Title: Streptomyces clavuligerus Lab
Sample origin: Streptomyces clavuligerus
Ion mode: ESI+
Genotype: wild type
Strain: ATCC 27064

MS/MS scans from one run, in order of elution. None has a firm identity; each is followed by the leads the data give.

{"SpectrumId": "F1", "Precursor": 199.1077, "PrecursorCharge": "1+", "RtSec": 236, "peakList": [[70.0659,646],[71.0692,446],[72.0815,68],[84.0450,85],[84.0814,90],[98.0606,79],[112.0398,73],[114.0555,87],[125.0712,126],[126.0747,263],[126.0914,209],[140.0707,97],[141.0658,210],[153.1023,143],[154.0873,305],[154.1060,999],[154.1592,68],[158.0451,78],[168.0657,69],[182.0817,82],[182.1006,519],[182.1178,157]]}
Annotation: Main product ions: 154.0873 C8H12NO2+, 141.0658 C6H9N2O2+, 126.0914 C7H12NO+, 70.0659 C4H8N+. Tentative composition C9H15N2O3+.

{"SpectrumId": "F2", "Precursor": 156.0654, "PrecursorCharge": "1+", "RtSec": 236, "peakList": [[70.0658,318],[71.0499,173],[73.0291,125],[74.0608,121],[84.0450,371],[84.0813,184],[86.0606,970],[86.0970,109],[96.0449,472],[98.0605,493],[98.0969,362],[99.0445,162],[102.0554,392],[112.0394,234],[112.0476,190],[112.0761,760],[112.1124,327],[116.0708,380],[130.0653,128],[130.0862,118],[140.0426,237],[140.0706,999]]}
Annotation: Peaks explained: 112.0761 C6H10NO+, 98.0605 C5H8NO+, 96.0449 C5H6NO+, 86.0606 C4H8NO+. Composition C7H10NO3+; not identified further. Estimated probability 1.00.

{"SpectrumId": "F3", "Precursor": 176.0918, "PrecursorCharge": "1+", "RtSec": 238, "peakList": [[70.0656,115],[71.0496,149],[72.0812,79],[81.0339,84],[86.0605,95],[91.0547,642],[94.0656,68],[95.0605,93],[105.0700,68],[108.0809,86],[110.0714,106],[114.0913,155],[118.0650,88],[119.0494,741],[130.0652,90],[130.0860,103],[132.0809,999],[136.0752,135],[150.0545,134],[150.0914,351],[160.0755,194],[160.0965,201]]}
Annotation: Assigned ions: 114.0913 C6H12NO+, 71.0496 C4H7O+. Ion C7H14NO4+, likely [M+H]+ of C7H13NO4; structure open. Much of the strong signal is not assigned to this ion.

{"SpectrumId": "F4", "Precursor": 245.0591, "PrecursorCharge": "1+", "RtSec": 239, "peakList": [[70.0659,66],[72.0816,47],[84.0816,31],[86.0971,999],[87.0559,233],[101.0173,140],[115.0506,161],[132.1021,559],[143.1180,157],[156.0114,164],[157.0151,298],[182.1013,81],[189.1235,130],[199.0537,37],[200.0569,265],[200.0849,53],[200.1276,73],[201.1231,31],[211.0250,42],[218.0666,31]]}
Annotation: Ion C9H13N2O4S+, likely [M+H]+ of C9H12N2O4S; structure open.

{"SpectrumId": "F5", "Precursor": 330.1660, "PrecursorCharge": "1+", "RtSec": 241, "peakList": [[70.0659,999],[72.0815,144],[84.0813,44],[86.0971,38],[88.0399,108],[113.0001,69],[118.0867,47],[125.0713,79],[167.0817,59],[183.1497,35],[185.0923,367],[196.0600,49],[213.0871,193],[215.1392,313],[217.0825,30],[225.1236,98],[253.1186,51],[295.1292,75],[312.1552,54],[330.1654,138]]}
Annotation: Fragment formulas: 215.1392 C10H19N2O3+, 185.0923 C8H13N2O3+, 70.0659 C4H8N+. Tentatively Asp-Pro-Val, CC(C)C(NC(=O)C1CCCN1C(=O)C(N)CC(=O)O)C(=O)O or a related isomer (C14H23N3O6, [M+H]+). Class: Carboxylic acids and derivatives. Estimated probability 0.68.
Chance of each structure for C14H23N3O6 [M+H]+: Asp-Pro-Val, CC(C)C(NC(=O)C1CCCN1C(=O)C(N)CC(=O)O)C(=O)O: 0.68 | something else: 0.32

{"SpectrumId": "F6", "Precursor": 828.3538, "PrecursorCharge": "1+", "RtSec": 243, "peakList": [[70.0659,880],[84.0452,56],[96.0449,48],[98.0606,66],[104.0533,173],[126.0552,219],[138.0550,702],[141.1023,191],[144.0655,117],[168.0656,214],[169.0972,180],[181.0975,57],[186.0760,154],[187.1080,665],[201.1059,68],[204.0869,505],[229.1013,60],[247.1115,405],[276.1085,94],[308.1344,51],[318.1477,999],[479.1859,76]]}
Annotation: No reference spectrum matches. No confident formula. Low-mass fragments fit 169.0972 C8H13N2O2+, 168.0656 C8H10NO3+, 141.1023 C7H13N2O+, 138.0550 C7H8NO2+, 126.0552 C6H8NO2+.

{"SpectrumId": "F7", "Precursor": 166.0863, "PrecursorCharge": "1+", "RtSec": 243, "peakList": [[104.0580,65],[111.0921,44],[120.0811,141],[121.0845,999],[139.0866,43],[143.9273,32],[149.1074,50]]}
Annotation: Ion C9H12NO2+, likely [M+H]+ of C9H11NO2; structure open. Much of the strong signal is not assigned to this ion.

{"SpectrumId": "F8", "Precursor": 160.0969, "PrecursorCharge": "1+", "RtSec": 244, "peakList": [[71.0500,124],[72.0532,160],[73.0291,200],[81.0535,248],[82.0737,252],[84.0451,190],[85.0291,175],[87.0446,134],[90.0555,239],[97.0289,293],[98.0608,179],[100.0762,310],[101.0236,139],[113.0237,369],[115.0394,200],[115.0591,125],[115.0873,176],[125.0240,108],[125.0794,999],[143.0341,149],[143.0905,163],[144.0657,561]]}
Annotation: Main product ions: 144.0657 C6H10NO3+, 100.0762 C5H10NO+, 97.0289 C5H5O2+. Ion C7H14NO3+, likely [M+H]+ of C7H13NO3; structure open.

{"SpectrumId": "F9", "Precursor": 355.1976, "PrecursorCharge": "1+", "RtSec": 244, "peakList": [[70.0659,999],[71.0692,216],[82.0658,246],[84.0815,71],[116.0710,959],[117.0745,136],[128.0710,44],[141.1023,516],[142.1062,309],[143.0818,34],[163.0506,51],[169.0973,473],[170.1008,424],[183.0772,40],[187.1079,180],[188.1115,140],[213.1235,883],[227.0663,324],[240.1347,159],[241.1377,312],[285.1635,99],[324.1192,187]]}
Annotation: Tentatively Ala-Ala-Pro-Pro, CC(N)C(=O)NC(C)C(=O)N1CCCC1C(=O)N1CCCC1C(=O)O or a related isomer (C16H26N4O5, [M+H]+). Estimated probability 0.51.
Chance of each structure for C16H26N4O5 [M+H]+: Ala-Ala-Pro-Pro, CC(N)C(=O)NC(C)C(=O)N1CCCC1C(=O)N1CCCC1C(=O)O: 0.20 | CC(N)C(=O)N1CCCC1C(=O)NC(C)C(=O)N1CCCC1C(=O)O: 0.09 | something else: 0.71

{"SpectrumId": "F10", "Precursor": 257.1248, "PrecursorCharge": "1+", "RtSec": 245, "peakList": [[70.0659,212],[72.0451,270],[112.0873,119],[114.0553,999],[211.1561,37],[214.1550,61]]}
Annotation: Tentative composition C10H17N4O4+. Estimated probability 0.85.

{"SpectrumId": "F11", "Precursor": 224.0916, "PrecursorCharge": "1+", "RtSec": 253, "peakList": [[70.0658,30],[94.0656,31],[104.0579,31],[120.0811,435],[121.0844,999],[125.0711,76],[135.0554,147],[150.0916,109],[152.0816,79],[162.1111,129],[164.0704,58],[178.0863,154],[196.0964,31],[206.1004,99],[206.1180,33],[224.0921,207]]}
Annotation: Ion C11H14NO4+, likely [M+H]+ of C11H13NO4; structure open.

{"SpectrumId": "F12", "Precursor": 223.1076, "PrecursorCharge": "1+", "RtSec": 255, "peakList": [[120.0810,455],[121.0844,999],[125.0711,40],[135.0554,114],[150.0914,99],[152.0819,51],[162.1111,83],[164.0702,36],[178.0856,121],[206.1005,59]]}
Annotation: Ion C11H15N2O3+, likely [M+H]+ of C11H14N2O3; structure open.

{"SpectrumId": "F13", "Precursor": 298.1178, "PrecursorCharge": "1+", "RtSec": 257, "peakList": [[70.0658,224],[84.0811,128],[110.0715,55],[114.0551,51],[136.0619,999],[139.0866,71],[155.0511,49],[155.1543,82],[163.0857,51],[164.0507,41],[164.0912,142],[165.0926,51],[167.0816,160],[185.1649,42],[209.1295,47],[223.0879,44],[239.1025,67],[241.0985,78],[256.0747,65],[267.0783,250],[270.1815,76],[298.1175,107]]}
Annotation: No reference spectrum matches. No confident formula. Low-mass fragments fit 167.0816 C8H11N2O2+, 139.0866 C7H11N2O+, 136.0619 C5H6N5+, 110.0715 C5H8N3+, 84.0811 C5H10N+.

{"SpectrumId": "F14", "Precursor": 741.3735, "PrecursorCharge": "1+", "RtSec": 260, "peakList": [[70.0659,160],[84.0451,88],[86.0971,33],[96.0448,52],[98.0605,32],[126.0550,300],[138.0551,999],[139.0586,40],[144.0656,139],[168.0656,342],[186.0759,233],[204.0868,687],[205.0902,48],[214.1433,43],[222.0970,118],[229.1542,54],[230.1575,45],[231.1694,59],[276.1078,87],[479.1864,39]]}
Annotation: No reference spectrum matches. No confident formula. Low-mass fragments fit 168.0656 C8H10NO3+, 144.0656 C6H10NO3+, 138.0551 C7H8NO2+, 126.0550 C6H8NO2+, 96.0448 C5H6NO+.

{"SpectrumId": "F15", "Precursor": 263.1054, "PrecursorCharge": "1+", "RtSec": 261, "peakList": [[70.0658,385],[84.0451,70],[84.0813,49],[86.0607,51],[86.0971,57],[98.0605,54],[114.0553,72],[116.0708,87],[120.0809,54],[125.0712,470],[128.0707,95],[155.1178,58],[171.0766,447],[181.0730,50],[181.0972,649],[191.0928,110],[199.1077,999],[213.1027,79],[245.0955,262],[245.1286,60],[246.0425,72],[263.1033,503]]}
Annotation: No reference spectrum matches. Ranked ion formulas (unconfirmed): C10H19N2O4S+ (score 0.84, explains 69%). The first would be C10H18N2O4S as [M+H]+. Under C10H19N2O4S+: fragment formulas: 199.1077 C9H15N2O3+, 181.0972 C9H13N2O2+. Mass differences fit H2O to 245.0955.

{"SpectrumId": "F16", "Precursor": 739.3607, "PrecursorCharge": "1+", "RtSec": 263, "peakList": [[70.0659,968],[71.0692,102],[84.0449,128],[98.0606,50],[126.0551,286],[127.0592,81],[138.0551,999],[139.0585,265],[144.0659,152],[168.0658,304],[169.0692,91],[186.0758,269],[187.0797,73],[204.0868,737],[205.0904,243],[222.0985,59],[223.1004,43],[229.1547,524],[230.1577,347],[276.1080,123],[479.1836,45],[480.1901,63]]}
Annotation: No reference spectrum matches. No confident formula. Low-mass fragments fit 168.0658 C8H10NO3+, 144.0659 C6H10NO3+, 138.0551 C7H8NO2+, 126.0551 C6H8NO2+, 84.0449 C4H6NO+.

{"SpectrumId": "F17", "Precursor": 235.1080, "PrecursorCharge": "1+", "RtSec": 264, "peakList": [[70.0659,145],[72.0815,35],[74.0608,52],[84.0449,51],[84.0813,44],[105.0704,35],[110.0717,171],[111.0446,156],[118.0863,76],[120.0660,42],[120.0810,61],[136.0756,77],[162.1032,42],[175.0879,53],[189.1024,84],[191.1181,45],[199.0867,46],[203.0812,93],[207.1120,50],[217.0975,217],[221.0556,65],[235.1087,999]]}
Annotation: Tentative composition C12H15N2O3+. Estimated probability 0.83.

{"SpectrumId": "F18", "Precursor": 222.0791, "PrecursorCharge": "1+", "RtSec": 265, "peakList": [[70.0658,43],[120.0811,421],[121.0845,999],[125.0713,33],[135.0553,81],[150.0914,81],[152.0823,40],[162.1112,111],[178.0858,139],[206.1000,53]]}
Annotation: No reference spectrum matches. No confident formula. Low-mass fragments fit 120.0811 C8H10N+.

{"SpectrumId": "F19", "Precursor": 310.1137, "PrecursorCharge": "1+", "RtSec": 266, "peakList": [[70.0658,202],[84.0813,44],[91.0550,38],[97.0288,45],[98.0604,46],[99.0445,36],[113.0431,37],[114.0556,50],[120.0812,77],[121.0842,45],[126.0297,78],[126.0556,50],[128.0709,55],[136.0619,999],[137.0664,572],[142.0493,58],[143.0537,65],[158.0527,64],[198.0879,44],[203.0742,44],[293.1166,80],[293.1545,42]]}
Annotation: Tentative composition C12H16N5O5+. Estimated probability 0.68.
Chance of each structure for C12H15N5O5 [M+H]+: CC(=O)OCC1OC(n2cnc3c(N)ncnc32)C(O)C1O: 0.16 | CC(=O)Nc1ncnc2c1ncn2C1OC(CO)C(O)C1O: 0.04 | something else: 0.80

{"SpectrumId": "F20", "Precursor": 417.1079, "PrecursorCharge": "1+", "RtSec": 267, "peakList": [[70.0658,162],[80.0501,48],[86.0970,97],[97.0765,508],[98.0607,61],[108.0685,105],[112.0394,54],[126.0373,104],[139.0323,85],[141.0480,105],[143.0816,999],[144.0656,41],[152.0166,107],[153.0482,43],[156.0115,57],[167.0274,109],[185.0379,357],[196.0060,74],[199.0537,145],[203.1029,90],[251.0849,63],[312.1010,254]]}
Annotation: Assigned ions: 312.1010 C13H18N3O4S+, 199.0537 C8H11N2O2S+, 167.0274 C7H7N2OS+, 143.0816 C6H11N2O2+, 97.0765 C5H9N2+, 70.0658 C4H8N+. Tentatively O-Carbamoyl-deacetylcephalosporin C, NC(=O)OCC1=C(C(=O)O)N2C(=O)C(NC(=O)CCCC(N)C(=O)O)C2SC1 or a related isomer (C15H20N4O8S, [M+H]+). Class: Lactams. Estimated probability 0.52.
Chance of each structure for C15H20N4O8S [M+H]+: O-Carbamoyl-deacetylcephalosporin C, NC(=O)OCC1=C(C(=O)O)N2C(=O)C(NC(=O)CCCC(N)C(=O)O)C2SC1: 0.46 | something else: 0.54

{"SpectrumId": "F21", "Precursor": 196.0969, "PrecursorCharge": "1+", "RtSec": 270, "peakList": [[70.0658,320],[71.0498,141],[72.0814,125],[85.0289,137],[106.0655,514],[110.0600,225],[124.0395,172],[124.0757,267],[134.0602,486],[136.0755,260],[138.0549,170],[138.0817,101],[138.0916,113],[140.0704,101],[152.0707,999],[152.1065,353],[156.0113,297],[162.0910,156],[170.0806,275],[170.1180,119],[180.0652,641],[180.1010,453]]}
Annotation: Assigned ions: 180.0652 C9H10NO3+, 152.0707 C8H10NO2+, 134.0602 C8H8NO+, 106.0655 C7H8N+. Tentative composition C10H14NO3+. Estimated probability 0.81.

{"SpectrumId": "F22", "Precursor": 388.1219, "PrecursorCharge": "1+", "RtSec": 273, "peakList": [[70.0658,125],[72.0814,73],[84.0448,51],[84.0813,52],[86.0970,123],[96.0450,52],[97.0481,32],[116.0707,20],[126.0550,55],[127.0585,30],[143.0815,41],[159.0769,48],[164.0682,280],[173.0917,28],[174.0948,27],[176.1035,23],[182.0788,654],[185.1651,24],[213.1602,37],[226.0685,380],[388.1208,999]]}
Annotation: Ion C14H23NNaO10+, likely [M+Na]+ of C14H23NO10; structure open. Estimated probability 0.88.
